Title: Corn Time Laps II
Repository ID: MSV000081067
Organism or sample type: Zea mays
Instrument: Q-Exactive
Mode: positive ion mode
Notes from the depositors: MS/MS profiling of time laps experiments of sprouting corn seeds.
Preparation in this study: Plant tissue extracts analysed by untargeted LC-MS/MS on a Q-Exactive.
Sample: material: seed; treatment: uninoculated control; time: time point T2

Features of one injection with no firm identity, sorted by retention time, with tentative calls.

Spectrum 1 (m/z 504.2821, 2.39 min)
strong (>30%): 504.2815 [C25H38N5O6+ (precursor)] 147.0764 [C5H11N2O3+] 120.0807 [C8H10N+] 217.1336 [C13H17N2O+] 294.1442 [C14H20N3O4+] 183.1492 [C10H19N2O+] 211.1441 [C11H19N2O2+] 391.1976 [C19H27N4O5+] 245.1282 [C14H17N2O2+] 130.0498 [C5H8NO3+] 86.0965 [C5H12N+]
medium (5-30%): 358.2126 [C20H28N3O3+] 229.1546 [C11H21N2O3+] 277.1177 [C14H17N2O4+] 98.0600 [C5H8NO+] 126.0549 [C6H8NO2+] 84.0445 [C4H6NO+] 165.1022 [C9H13N2O+]
weak (<5%): 276.1332 [C14H18N3O3+] 101.0709 [C4H9N2O+] 420.2501 [C22H34N3O5+ loss of C3H4N2O] 263.1386 230.1388 373.1862 374.1717 244.1284 487.2561 259.1070 468.2693 260.0903 376.2238
Identity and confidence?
C25H38N5O6+; most likely C25H37N5O6 as [M+H]+. No structure assigned. This scan alone may not settle the call.

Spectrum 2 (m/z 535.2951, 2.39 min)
strong (>30%): 86.0965 [C5H12N+] 147.0764 [C5H11N2O3+] 132.1019 [C6H14NO2+]
medium (5-30%): 128.1070 [C7H14NO+] 130.0500 [C5H8NO3+] 239.1386 [C12H19N2O3+] 197.1285 [C10H17N2O2+] 221.1286 [C12H17N2O2+] 126.0549 [C6H8NO2+] 196.1445 [C10H18N3O+] 340.1871 [C16H26N3O5+] 397.2448 84.0445 [C4H6NO+] 355.2339 [C17H31N4O4+] 242.1497 [C11H20N3O3+] 415.2558 120.0809 [C8H10N+] 256.1653 [C12H22N3O3+] 212.1283 [C11H18NO3+] 193.1336 [C11H17N2O+] 214.1552 [C10H20N3O2+] 101.0710 [C4H9N2O+] 284.1599 [C13H22N3O4+] 241.1910 [C13H25N2O2+] 129.0659 [C5H9N2O2+] 249.1238 [C13H17N2O3+] 266.1493 [C13H20N3O3+] 143.0816 [C6H11N2O2+] 368.1810 85.0285 [C4H5O2+] 251.1750 [C14H23N2O2+] 224.1397 [C11H18N3O2+] 373.2447 [C17H33N4O5+] 267.1330 [C13H19N2O4+] 255.1703 [C13H23N2O3+] 238.1550 [C12H20N3O2+]
Best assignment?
Tentative composition C23H43N4O10+.

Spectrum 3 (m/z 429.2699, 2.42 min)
strong (>30%): 86.0965 [C5H12N+] 157.0973 [C7H13N2O2+] 185.0922 [C8H13N2O3+]
medium (5-30%): 298.1754 [C14H24N3O4+] 183.1493 [C10H19N2O+] 429.2722 [C20H37N4O6+ (precursor)] 245.1858 [C12H25N2O3+] 211.1443 [C11H19N2O2+] 229.1548 [C11H21N2O3+] 342.2394 [C17H32N3O4+ loss of C3H5NO2] 110.0712 [C5H8N3+] 280.1650 [C14H22N3O3+] 156.0769 [C6H10N3O2+]
weak (<5%): 199.1806 [C11H23N2O+] 236.1480 98.0601 411.2615 235.1447
Best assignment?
C20H37N4O6+; most likely C20H36N4O6 as [M+H]+. No structure assigned. This scan alone may not settle the call.

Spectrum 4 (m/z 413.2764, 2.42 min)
strong (>30%): 86.0965 [C5H12N+] 185.1285 [C9H17N2O2+] 157.1337 [C8H17N2O+] 116.0706 [C5H10NO2+]
medium (5-30%): 229.1547 [C11H21N2O3+] 298.2119 [C15H28N3O3+] 253.1910 [C14H25N2O2+]
Annotation?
[M+H]+ of C20H36N4O5; a weak lead is CCC(C)C(N)C(=O)NC(CC(C)C)C(=O)NC(C)C(=O)N1CCCC1C(=O)O or something close to it.

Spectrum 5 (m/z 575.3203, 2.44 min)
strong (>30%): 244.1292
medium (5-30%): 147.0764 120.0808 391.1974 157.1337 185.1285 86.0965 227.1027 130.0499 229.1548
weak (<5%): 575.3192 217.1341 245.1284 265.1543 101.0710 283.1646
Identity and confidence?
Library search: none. No confident formula. Low-mass fragments fit 157.1337 C8H17N2O+, 147.0764 C5H11N2O3+, 130.0499 C5H8NO3+, 120.0808 C8H10N+, 86.0965 C5H12N+.

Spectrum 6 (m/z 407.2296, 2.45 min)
strong (>30%): 86.0965 [C5H12N+] 120.0808 [C8H10N+]
medium (5-30%): 131.1179 [C6H15N2O+] 230.1288 [C13H16N3O+] 242.1499 [C11H20N3O3+] 231.1128 [C13H15N2O2+] 132.1019 [C6H14NO2+] 276.1338 [C14H18N3O3+] 389.2184 [C20H29N4O4+ loss of H2O] 225.1234 [C11H17N2O3+] 83.0605 [C4H7N2+] 258.1233 [C14H16N3O2+] 223.1078 [C11H15N2O3+] 84.0445 [C4H6NO+] 208.0968 [C11H14NO3+] 186.0913 [C12H12NO+] 248.1391 [C13H18N3O2+] 277.1179 [C14H17N2O4+] 166.0863 [C9H12NO2+] 157.1337 [C8H17N2O+]
weak (<5%): 101.0709 294.1443 259.1075 203.1178 185.1284 129.0658
What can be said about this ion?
[M+H]+ of C20H30N4O5; a weak lead is Leu-Gln-Phe, CC(C)CC(N)C(=O)NC(CCC(N)=O)C(=O)NC(Cc1ccccc1)C(=O)O or something close to it.
Ranked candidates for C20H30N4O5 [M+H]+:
- Leu-Gln-Phe, CC(C)CC(N)C(=O)NC(CCC(N)=O)C(=O)NC(Cc1ccccc1)C(=O)O, p=38%
- Ile-Gln-Phe, CCC(C)C(N)C(=O)NC(CCC(N)=O)C(=O)NC(Cc1ccccc1)C(=O)O, p=4%
- other, p=58%

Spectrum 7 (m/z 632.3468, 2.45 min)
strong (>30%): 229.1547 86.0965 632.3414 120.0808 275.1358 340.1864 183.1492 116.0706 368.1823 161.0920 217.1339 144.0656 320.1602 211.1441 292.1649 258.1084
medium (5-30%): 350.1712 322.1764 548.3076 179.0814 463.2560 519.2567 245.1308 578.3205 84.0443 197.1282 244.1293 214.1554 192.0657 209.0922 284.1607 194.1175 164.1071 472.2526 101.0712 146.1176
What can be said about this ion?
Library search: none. No confident formula. Low-mass fragments fit 164.1071 C10H14NO+, 161.0920 C6H13N2O3+, 146.1176 C7H16NO2+, 144.0656 C6H10NO3+, 120.0808 C8H10N+, 116.0706 C5H10NO2+, 101.0712 C4H9N2O+, 86.0965 C5H12N+, 84.0443 C4H6NO+.

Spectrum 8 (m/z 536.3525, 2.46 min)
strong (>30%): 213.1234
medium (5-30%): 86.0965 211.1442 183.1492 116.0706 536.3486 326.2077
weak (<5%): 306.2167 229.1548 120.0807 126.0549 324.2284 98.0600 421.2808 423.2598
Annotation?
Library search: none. No confident formula. Low-mass fragments fit 116.0706 C5H10NO2+, 86.0965 C5H12N+.

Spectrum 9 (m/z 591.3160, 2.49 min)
strong (>30%): 244.1291 [C10H18N3O4+] 120.0808 [C8H10N+] 147.0764 [C5H11N2O3+]
medium (5-30%): 217.1338 [C13H17N2O+] 173.1285 [C8H17N2O2+] 245.1283 [C14H17N2O2+] 86.0965 [C5H12N+] 377.1826 [C18H25N4O5+] 591.3231 391.1978 [C19H27N4O5+] 201.1231 [C9H17N2O3+] 130.0499 [C5H8NO3+] 227.1029 183.1492 [C10H19N2O+] 211.1441 [C11H19N2O2+]
weak (<5%): 232.0705 230.1383 [C11H20NO4+] 187.1446 [C9H19N2O2+] 507.2810 [C25H39N4O7+ loss of C3H4N2O] 229.1543 478.2273 84.0446 101.0711 280.1287 164.1068 359.1716 555.3010 261.1597 217.0816 537.2897 98.0601 216.0984 262.1182 472.2547 185.0413 177.0542
What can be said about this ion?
C28H43N6O8+; most likely C28H42N6O8 as [M+H]+. No structure assigned. Class: Polypeptides. This scan alone may not settle the call.
Ranked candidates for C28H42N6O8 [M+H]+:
- CC(C)CC(N)C(=O)N1CCCC1C(=O)NC(Cc1ccccc1)C(=O)NC(CO)C(=O)NC(CCC(N)=O)C(=O)O (in silico), p=6%
- CCC(C)C(N)C(=O)N1CCCC1C(=O)NC(Cc1ccccc1)C(=O)NC(CO)C(=O)NC(CCC(N)=O)C(=O)O (in silico), p=4%
- other, p=90%

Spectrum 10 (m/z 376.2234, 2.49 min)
strong (>30%): 116.0706 [C5H10NO2+] 86.0965 [C5H12N+] 120.0808 [C8H10N+] 233.1649 [C14H21N2O+]
medium (5-30%): 261.1594 [C15H21N2O2+] 263.1388 [C14H19N2O3+]
What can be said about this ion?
[M+H]+ of C20H29N3O4; a weak lead is Leu-Phe-Pro, CC(C)CC(N)C(=O)NC(Cc1ccccc1)C(=O)N1CCCC1C(=O)O or something close to it.
Ranked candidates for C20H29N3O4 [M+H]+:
- Leu-Phe-Pro, CC(C)CC(N)C(=O)NC(Cc1ccccc1)C(=O)N1CCCC1C(=O)O, p=25%
- Ile-Phe-Pro, CCC(C)C(N)C(=O)NC(Cc1ccccc1)C(=O)N1CCCC1C(=O)O, p=9%
- Phe-Leu-Pro, CC(C)CC(NC(=O)C(N)Cc1ccccc1)C(=O)N1CCCC1C(=O)O, p=4%
- Phe-Ile-Pro, CCC(C)C(NC(=O)C(N)Cc1ccccc1)C(=O)N1CCCC1C(=O)O, p=4%
- other, p=58%

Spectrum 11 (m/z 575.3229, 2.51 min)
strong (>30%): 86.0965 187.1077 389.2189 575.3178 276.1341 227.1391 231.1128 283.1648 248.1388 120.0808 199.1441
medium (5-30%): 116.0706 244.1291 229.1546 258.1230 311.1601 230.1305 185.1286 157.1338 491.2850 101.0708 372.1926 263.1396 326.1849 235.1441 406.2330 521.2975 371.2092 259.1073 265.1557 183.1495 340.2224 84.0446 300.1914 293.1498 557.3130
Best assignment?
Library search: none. No confident formula. Low-mass fragments fit 157.1338 C8H17N2O+, 120.0808 C8H10N+, 116.0706 C5H10NO2+, 101.0708 C4H9N2O+, 86.0965 C5H12N+, 84.0446 C4H6NO+.

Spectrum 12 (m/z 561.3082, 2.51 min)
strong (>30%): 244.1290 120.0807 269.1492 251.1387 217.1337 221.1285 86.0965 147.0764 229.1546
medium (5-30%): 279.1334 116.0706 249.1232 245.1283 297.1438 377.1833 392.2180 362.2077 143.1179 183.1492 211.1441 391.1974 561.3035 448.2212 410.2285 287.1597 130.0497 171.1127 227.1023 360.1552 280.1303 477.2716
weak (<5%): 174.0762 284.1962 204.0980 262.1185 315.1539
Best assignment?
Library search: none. No confident formula. Low-mass fragments fit 147.0764 C5H11N2O3+, 130.0497 C5H8NO3+, 120.0807 C8H10N+, 116.0706 C5H10NO2+, 86.0965 C5H12N+.

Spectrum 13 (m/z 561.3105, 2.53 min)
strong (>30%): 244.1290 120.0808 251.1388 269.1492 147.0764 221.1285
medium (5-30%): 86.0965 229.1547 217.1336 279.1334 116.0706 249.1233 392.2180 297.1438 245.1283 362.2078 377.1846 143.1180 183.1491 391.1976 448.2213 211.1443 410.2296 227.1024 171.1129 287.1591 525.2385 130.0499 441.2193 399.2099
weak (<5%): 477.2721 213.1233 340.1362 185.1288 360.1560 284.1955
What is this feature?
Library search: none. Tentative formulas, best first: C29H45N4O5S+ (score 0.08, explains 100%). Low-mass fragments fit 171.1129 C8H15N2O2+, 147.0764 C5H11N2O3+, 143.1180 C7H15N2O+, 130.0499 C5H8NO3+, 120.0808 C8H10N+, 116.0706 C5H10NO2+, 86.0965 C5H12N+.

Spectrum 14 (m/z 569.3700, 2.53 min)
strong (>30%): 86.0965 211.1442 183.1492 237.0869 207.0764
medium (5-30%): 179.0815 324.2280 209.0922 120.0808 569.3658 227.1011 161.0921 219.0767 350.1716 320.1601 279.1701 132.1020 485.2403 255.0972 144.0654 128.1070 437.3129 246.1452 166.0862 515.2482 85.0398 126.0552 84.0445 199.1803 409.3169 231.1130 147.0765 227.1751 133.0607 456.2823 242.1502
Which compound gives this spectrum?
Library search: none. No confident formula. Low-mass fragments fit 161.0921 C6H13N2O3+, 147.0765 C5H11N2O3+, 144.0654 C6H10NO3+, 132.1020 C6H14NO2+, 128.1070 C7H14NO+, 126.0552 C6H8NO2+, 120.0808 C8H10N+, 86.0965 C5H12N+, 85.0398 C3H5N2O+, 84.0445 C4H6NO+.

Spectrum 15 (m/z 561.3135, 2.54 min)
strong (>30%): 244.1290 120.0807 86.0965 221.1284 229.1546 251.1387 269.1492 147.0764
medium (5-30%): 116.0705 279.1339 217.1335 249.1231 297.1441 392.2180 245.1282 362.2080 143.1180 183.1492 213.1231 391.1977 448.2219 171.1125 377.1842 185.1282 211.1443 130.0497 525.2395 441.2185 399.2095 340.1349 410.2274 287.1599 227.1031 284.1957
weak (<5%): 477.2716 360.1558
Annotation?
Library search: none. Tentative formulas, best first: C25H45N4O10+ (score 0.09, explains 100%). Low-mass fragments fit 147.0764 C5H11N2O3+, 143.1180 C7H15N2O+, 130.0497 C5H8NO3+, 120.0807 C8H10N+, 116.0705 C5H10NO2+, 86.0965 C5H12N+.

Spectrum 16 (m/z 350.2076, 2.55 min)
strong (>30%): 120.0808 [C8H10N+] 191.1179 [C11H15N2O+]
medium (5-30%): 219.1130 [C12H15N2O2+] 86.0965 [C5H12N+] 279.1699 [C15H23N2O3+ loss of C3H5NO]
weak (<5%): 132.1019
Which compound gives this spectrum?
[M+H]+ of C18H27N3O4; a weak lead is Ala-Phe-Ile, CCC(C)C(NC(=O)C(Cc1ccccc1)NC(=O)C(C)N)C(=O)O or something close to it.
Ranked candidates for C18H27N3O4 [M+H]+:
- Ala-Phe-Leu, CC(C)CC(NC(=O)C(Cc1ccccc1)NC(=O)C(C)N)C(=O)O, p=16%
- Ala-Phe-Ile, CCC(C)C(NC(=O)C(Cc1ccccc1)NC(=O)C(C)N)C(=O)O, p=12%
- other, p=72%
